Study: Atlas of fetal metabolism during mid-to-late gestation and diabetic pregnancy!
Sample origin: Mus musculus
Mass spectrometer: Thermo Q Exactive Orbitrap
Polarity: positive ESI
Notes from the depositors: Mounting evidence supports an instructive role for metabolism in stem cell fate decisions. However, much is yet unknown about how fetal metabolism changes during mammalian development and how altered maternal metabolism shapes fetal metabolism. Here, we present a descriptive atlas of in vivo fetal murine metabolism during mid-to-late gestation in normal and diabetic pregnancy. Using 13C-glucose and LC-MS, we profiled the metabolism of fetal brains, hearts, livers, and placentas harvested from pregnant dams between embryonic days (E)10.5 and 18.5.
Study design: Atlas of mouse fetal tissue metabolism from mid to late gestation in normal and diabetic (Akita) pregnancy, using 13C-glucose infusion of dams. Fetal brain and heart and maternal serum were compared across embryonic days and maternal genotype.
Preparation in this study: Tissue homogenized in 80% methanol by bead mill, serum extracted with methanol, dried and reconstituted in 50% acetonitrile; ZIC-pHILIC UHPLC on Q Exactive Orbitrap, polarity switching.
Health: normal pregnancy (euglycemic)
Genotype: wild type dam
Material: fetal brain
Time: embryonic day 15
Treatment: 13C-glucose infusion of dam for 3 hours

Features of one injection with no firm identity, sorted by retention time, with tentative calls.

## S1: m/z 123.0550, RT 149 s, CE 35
80.0498 | 73 "C5H6N+ loss of HNCO"; 96.0446 | 24 "C5H6NO+ loss of HCN";
106.0286 | 5 "C6H4NO+ loss of NH3"; 123.0551 | 1000 "C6H7N2O+ (precursor)"
Annotation: [M+H]+ of C6H6N2O, probably Nicotinamide, NC(=O)c1cccnc1. Class: Pyridines and derivatives. Estimated probability 0.88.
Ranked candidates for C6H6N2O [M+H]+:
  Nicotinamide, NC(=O)c1cccnc1: 0.88
  not listed: 0.12

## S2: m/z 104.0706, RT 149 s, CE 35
57.0341 | 181 "C3H5O+ loss of CH5NO"; 58.0657 | 53 "C3H8N+ loss of CH2O2";
75.0443 | 36; 86.0603 | 1000 "C4H8NO+ loss of H2O";
104.0707 | 804 "C4H10NO2+ (precursor)"
Annotation: Tentatively 3-aminoisobutanoic acid, CC(CN)C(=O)O or a related isomer (C4H9NO2, [M+H]+). Estimated probability 0.70.
Ranked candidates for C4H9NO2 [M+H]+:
  3-aminoisobutanoic acid, CC(CN)C(=O)O: 0.40
  not listed: 0.60

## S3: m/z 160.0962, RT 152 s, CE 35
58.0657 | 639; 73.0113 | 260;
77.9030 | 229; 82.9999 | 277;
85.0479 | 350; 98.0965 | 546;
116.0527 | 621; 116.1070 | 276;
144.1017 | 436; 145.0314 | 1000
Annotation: Tentative composition C7H14NO3+. Some main peaks are unassigned, so the spectrum may be mixed.

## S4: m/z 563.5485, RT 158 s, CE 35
69.0704 | 624 "C5H9+"; 83.0859 | 860 "C6H11+";
95.0858 | 540 "C7H11+"; 97.1014 | 1000 "C7H13+";
111.1167 | 545 "C8H15+"; 121.1010 | 520 "C9H13+";
135.1165 | 716 "C10H15+"; 149.1320 | 453 "C11H17+";
247.2413 | 709 "C18H31+"; 282.2779 | 605 "C18H36NO+"
Annotation: Ion formula C36H71N2O2+; adduct and structure open. This scan alone may not settle the call. Estimated probability 0.98.

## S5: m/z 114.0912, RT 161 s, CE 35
70.0658 | 1000 "C4H8N+ loss of C2H4O"; 76.0625 | 175;
83.0000 | 174; 85.0289 | 172;
88.0759 | 341 "C4H10NO+ loss of C2H2"; 99.0442 | 372
Annotation: Ion formula C6H12NO+; adduct and structure open. This scan alone may not settle the call. Estimated probability 0.94.
Ranked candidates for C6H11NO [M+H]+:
  2,4,5-trimethyl-2,5-dihydro-1,3-oxazole, CC1=NC(C)OC1C: 0.21
  not listed: 0.79

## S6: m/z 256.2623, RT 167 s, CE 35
57.0705 | 17 "C4H9+"; 71.0860 | 18 "C5H11+";
74.0605 | 22 "C3H8NO+"; 88.0760 | 96 "C4H10NO+";
102.0915 | 62 "C5H12NO+"; 116.1069 | 21 "C6H14NO+";
174.1485 | 18; 193.1331 | 109;
239.1384 | 61; 256.2626 | 1000 "C16H34NO+ (precursor)"
Annotation: Likely Palmitamide, CCCCCCCCCCCCCCCC(N)=O or a close isomer (C16H33NO, [M+H]+). Class: Fatty Acyls. Estimated probability 0.88.
Ranked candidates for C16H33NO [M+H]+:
  Palmitamide, CCCCCCCCCCCCCCCC(N)=O: 0.88
  not listed: 0.12

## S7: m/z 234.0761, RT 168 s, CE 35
60.0814 | 51 "C3H10N+"; 85.0287 | 711 "C4H5O2+";
90.0552 | 98 "C3H8NO2+"; 112.0733 | 163 "C4H11NNaO+";
144.9926 | 1000 "C3H6NaO3S+ loss of C4H11NO"; 163.0039 | 47 "C3H8NaO4S+ loss of C4H9N";
175.0871 | 127; 198.1125 | 49;
217.1076 | 39; 234.0763 | 328 "C7H17NNaO4S+ (precursor)"
Annotation: [M+Na]+ of C7H17NO4S; best candidate, uncertain: C[N+](C)(CCO)CCCS(=O)(=O)[O-]. Class: Organic sulfonic acids and derivatives. Estimated probability 0.56.
Ranked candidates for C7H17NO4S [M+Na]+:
  C[N+](C)(CCO)CCCS(=O)(=O)[O-]: 0.56
  not listed: 0.44

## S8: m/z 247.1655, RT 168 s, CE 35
85.0287 | 31; 124.0867 | 1000 "C6H10N3+";
148.0865 | 56 "C8H10N3+ loss of C4H9N3"; 165.1129 | 48 "C8H13N4+ loss of C4H6N2"
Annotation: Tentative composition C12H19N6+. Estimated probability 0.74.

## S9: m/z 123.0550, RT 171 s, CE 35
80.0498 | 61 "C5H6N+ loss of HNCO"; 96.0445 | 26 "C5H6NO+ loss of HCN";
106.0287 | 6 "C6H4NO+ loss of NH3"; 123.0551 | 1000 "C6H7N2O+ (precursor)"
Annotation: [M+H]+ of C6H6N2O, probably Nicotinamide, NC(=O)c1cccnc1. Class: Pyridines and derivatives. Estimated probability 0.88.
Ranked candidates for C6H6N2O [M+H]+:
  Nicotinamide, NC(=O)c1cccnc1: 0.88
  not listed: 0.12

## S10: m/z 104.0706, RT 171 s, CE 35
57.0341 | 185 "C3H5O+ loss of CH5NO"; 58.0657 | 49 "C3H8N+ loss of CH2O2";
62.0606 | 31; 86.0603 | 1000 "C4H8NO+ loss of H2O";
104.0706 | 813 "C4H10NO2+ (precursor)"
Annotation: Tentatively 3-aminoisobutanoic acid, CC(CN)C(=O)O or a related isomer (C4H9NO2, [M+H]+). Estimated probability 0.70.
Ranked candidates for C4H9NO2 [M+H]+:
  3-aminoisobutanoic acid, CC(CN)C(=O)O: 0.40
  not listed: 0.60

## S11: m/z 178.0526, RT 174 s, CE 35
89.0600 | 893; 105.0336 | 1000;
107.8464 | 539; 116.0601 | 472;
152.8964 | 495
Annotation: Tentative composition C6H12NO3S+. This scan alone may not settle the call. Some main peaks are unassigned, so the spectrum may be mixed.

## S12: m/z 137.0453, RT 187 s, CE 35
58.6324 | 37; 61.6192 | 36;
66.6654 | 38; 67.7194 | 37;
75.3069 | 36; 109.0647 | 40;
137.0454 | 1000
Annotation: Ion formula C5H5N4O+; adduct and structure open. This scan alone may not settle the call.

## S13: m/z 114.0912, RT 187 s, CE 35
70.0657 | 1000 "C4H8N+ loss of C2H4O"; 88.0763 | 301 "C4H10NO+ loss of C2H2";
92.0037 | 149; 98.0603 | 256 "C5H8NO+ loss of CH4";
107.0556 | 149; 109.9174 | 155
Annotation: Ion C6H12NO+, likely [M+H]+ of C6H11NO; structure open. Estimated probability 0.70.
Ranked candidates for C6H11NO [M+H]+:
  2,4,5-trimethyl-2,5-dihydro-1,3-oxazole, CC1=NC(C)OC1C: 0.22
  not listed: 0.78

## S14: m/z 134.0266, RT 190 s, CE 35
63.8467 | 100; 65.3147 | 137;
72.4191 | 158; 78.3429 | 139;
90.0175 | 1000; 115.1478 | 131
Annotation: Tentative composition C4H8NO2S+. This scan alone may not settle the call. Some main peaks are unassigned, so the spectrum may be mixed.

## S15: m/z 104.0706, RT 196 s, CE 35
57.0341 | 179 "C3H5O+ loss of CH5NO"; 58.0657 | 52 "C3H8N+ loss of CH2O2";
75.0443 | 34; 86.0603 | 985 "C4H8NO+ loss of H2O";
104.0707 | 1000 "C4H10NO2+ (precursor)"
Annotation: Tentatively 3-aminoisobutanoic acid, CC(CN)C(=O)O or a related isomer (C4H9NO2, [M+H]+). Estimated probability 0.70.
Ranked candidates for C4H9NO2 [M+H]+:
  3-aminoisobutanoic acid, CC(CN)C(=O)O: 0.40
  not listed: 0.60

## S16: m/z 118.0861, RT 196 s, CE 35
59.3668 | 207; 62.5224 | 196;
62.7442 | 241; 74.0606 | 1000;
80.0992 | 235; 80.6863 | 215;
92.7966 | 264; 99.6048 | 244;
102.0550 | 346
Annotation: Ion formula C5H12NO2+; adduct and structure open. Some main peaks are unassigned, so the spectrum may be mixed.

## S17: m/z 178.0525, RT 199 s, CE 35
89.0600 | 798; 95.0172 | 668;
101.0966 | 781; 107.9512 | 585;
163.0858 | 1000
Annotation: Tentative composition C6H12NO3S+. This scan alone may not settle the call. Some main peaks are unassigned, so the spectrum may be mixed.

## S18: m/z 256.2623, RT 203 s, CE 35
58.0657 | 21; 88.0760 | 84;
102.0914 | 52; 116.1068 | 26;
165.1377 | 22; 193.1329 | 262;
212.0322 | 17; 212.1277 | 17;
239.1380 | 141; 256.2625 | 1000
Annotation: Likely Palmitamide, CCCCCCCCCCCCCCCC(N)=O or a close isomer (C16H33NO, [M+H]+).

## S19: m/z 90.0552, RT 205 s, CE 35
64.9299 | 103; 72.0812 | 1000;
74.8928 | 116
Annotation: Ion formula C3H8NO2+; adduct and structure open. This scan alone may not settle the call. Some main peaks are unassigned, so the spectrum may be mixed.

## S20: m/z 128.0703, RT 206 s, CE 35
54.0623 | 206; 67.0967 | 199;
84.0448 | 1000 "C4H6NO+ loss of C2H4O"; 86.0062 | 239;
112.0757 | 273
Annotation: Ion C6H10NO2+, likely [M+H]+ of C6H9NO2; structure open. Estimated probability 0.83.

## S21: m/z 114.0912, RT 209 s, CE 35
70.0657 | 1000 "C4H8N+ loss of C2H4O"; 83.8720 | 139;
88.0763 | 385 "C4H10NO+ loss of C2H2"; 98.0604 | 338 "C5H8NO+ loss of CH4"
Annotation: Ion C6H12NO+, likely [M+H]+ of C6H11NO; structure open. Estimated probability 0.72.
Ranked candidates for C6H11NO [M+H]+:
  2,4,5-trimethyl-2,5-dihydro-1,3-oxazole, CC1=NC(C)OC1C: 0.26
  not listed: 0.74

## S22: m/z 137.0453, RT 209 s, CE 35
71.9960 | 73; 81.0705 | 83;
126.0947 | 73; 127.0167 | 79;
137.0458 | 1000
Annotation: Tentative composition C5H5N4O+.

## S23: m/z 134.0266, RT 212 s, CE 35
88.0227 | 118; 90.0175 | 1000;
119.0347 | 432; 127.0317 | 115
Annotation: Tentative composition C4H8NO2S+. Some main peaks are unassigned, so the spectrum may be mixed.

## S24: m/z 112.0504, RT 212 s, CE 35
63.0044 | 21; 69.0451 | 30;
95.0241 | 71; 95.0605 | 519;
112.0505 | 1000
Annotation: Ion formula C4H6N3O+; adduct and structure open.

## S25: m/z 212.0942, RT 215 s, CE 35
58.0658 | 6 "C3H8N+"; 72.0812 | 20 "C4H10N+";
90.0916 | 70 "C4H12NO+"; 123.0108 | 59 "C3H7O3S+ loss of C4H11NO";
168.0684 | 32 "C5H14NO3S+ loss of C2H4O"; 212.0944 | 1000 "C7H18NO4S+ (precursor)"
Annotation: Ion formula C7H18NO4S+; adduct and structure open. Class: Organic sulfonic acids and derivatives. Estimated probability 1.00.
Ranked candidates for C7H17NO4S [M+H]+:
  C[N+](C)(CCO)CCCS(=O)(=O)[O-]: 0.30
  not listed: 0.70

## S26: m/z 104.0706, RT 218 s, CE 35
57.0341 | 164 "C3H5O+ loss of CH5NO"; 58.0656 | 41 "C3H8N+ loss of CH2O2";
75.0445 | 48 "C3H7O2+ loss of CH3N"; 86.0603 | 1000 "C4H8NO+ loss of H2O";
104.0707 | 867 "C4H10NO2+ (precursor)"
Annotation: Tentatively 3-aminoisobutanoic acid, CC(CN)C(=O)O or a related isomer (C4H9NO2, [M+H]+). Estimated probability 0.70.
Ranked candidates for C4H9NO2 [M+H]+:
  3-aminoisobutanoic acid, CC(CN)C(=O)O: 0.40
  not listed: 0.60

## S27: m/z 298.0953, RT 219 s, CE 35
75.0269 | 40 "C3H7S+"; 97.0287 | 41 "C5H5O2+";
136.0615 | 865 "C5H6N5+"; 152.0562 | 1000 "C5H6N5O+";
153.0405 | 36; 257.2682 | 33
Annotation: Ion formula C11H16N5O3S+; adduct and structure open. This scan alone may not settle the call. Estimated probability 0.95.
Ranked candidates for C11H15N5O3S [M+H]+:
  5'-methylthioadenosine, CSCC1OC(n2cnc3c(N)ncnc32)C(O)C1O: 0.24
  CSC1C(O)C(CO)OC1n1cnc2c(N)ncnc21: 0.05
  not listed: 0.71

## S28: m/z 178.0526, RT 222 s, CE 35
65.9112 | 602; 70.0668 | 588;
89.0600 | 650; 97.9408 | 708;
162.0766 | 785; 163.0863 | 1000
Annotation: Ion formula C6H12NO3S+; adduct and structure open. This scan alone may not settle the call. Some main peaks are unassigned, so the spectrum may be mixed. The spectrum may be mixed.

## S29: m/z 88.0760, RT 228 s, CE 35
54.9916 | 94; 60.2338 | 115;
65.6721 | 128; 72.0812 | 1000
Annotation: Ion formula C4H10NO+; adduct and structure open. This scan alone may not settle the call.

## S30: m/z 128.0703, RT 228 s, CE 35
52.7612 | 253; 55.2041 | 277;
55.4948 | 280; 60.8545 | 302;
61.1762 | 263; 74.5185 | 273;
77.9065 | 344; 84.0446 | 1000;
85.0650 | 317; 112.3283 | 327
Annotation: Ion formula C6H10NO2+; adduct and structure open. Possibly formed in the source. Some main peaks are unassigned, so the spectrum may be mixed.
